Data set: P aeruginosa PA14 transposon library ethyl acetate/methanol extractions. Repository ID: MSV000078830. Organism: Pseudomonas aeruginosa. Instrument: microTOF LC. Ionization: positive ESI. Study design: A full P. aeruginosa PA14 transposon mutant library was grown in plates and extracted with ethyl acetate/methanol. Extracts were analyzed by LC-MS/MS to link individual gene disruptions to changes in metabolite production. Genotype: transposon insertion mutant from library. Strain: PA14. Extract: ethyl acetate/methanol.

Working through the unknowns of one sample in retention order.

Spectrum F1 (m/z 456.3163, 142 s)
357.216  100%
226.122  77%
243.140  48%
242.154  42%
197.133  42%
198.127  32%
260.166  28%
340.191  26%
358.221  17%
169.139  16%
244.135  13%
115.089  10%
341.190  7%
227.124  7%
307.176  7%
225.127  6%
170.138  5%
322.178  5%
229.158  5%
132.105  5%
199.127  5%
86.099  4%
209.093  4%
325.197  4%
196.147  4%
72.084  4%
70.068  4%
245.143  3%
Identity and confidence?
Best ion formula, uncertain: C22H42N5O5+. This ion alone may not settle the call. Estimated probability 0.81.
Peak assignments: 340.191 = C16H26N3O5+; 325.197 = C18H29O5+; 244.135 = C15H18NO2+; 243.140 = C16H19O2+; 242.154 = C16H20NO+; 229.158 = C16H21O+; 226.122 = C15H16NO+; 225.127 = C16H17O+; 209.093 = C10H13N2O3+; 198.127 = C14H16N+; 197.133 = C15H17+

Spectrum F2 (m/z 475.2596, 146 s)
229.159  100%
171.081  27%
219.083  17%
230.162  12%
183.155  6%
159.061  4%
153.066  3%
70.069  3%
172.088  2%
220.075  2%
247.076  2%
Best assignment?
Best ion formula, uncertain: C24H35N4O6+. A better scan would help confirm this. Estimated probability 0.72.
Chance of each structure for C24H34N4O6 [M+H]+: 0.12 CC(C)C(N)C(=O)N1CCCC1C(=O)NC(Cc1ccc(O)cc1)C(=O)N1CCCC1C(=O)O (in silico); 0.88 other
Peak assignments: 229.159 = C16H21O+; 219.083 = C16H11O+; 171.081 = C12H11O+

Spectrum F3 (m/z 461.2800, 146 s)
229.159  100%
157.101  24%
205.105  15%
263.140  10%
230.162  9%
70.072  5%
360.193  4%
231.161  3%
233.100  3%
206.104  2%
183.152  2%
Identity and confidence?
Ion C22H38N4NaO5+, likely [M+Na]+ of C22H38N4O5; structure open. This ion alone may not settle the call. Estimated probability 0.78.
Peak assignments: 229.159 = C16H21O+

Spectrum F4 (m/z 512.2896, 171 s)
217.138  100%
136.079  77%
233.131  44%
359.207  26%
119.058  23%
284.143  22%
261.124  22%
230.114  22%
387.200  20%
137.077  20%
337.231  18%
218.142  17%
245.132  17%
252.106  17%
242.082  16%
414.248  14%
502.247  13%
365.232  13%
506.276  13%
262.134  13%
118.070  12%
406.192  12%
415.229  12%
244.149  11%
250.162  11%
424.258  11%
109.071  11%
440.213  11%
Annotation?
Best ion formula, uncertain: C27H38N5O5+. This ion alone may not settle the call. Estimated probability 0.83.
Peak assignments: 440.213 = C24H30N3O5+ (loss of C3H8N2); 414.248 = C22H32N5O3+ (loss of C5H6O2); 387.200 = C20H27N4O4+; 359.207 = C19H27N4O3+; 262.134 = C17H16N3+; 261.124 = C14H17N2O3+; 252.106 = C10H14N5O3+; 250.162 = C18H20N+; 245.132 = C19H17+; 242.082 = C14H12NO3+; 230.114 = C9H16N3O4+

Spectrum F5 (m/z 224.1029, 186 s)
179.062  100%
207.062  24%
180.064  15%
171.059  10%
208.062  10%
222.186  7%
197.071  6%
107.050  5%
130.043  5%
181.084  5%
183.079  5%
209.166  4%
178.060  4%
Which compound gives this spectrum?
Best ion formula, uncertain: C13H11N4+. The selected precursor is its M+1 isotope peak. Estimated probability 0.80.

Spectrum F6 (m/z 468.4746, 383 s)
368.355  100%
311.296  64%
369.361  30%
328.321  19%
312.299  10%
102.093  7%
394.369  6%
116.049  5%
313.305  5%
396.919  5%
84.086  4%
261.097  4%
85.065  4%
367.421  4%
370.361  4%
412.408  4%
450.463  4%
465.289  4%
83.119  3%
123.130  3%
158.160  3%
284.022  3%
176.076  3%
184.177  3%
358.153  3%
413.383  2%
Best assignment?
Best ion formula, uncertain: C30H62NO2+. Estimated probability 0.67.
Peak assignments: 368.355 = C23H46NO2+; 328.321 = C20H42NO2+; 311.296 = C20H39O2+

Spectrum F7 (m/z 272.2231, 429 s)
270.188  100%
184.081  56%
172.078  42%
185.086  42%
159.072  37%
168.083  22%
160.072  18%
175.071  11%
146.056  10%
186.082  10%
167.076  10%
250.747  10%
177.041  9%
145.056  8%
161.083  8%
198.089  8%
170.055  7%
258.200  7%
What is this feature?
Best ion formula, uncertain: C15H30NO3+. A better scan would help confirm this. Much of the strong signal is not assigned to this ion.

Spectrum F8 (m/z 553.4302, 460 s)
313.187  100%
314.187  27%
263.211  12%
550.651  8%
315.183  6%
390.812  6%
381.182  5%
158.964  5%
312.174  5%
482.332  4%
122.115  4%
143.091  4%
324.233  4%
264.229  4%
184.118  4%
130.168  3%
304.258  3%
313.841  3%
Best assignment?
Best ion formula, uncertain: C34H58NaO4+. A better scan would help confirm this. Much of the strong signal is not assigned to this ion.

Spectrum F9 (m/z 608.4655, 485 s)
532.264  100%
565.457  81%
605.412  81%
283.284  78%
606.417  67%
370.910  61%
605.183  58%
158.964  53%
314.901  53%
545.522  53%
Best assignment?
Best ion formula, uncertain: C32H67NO7P+.

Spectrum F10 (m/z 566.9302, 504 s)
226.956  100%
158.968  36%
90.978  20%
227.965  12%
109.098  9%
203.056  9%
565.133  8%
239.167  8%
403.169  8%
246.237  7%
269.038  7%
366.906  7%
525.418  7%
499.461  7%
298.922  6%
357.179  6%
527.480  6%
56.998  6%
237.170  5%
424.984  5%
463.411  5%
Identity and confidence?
Likely inorganic or metal-containing ion. A better scan would help confirm this. Estimated probability 0.78.

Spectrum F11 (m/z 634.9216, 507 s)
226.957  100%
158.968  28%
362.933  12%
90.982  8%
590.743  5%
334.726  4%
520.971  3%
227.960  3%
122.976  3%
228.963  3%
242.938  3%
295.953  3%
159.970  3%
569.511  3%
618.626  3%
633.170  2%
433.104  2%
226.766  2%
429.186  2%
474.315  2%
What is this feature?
Likely inorganic or metal-containing ion. Estimated probability 0.80.

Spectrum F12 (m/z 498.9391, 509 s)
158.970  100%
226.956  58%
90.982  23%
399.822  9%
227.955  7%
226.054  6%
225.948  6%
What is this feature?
Likely inorganic or metal-containing ion. Estimated probability 0.80.
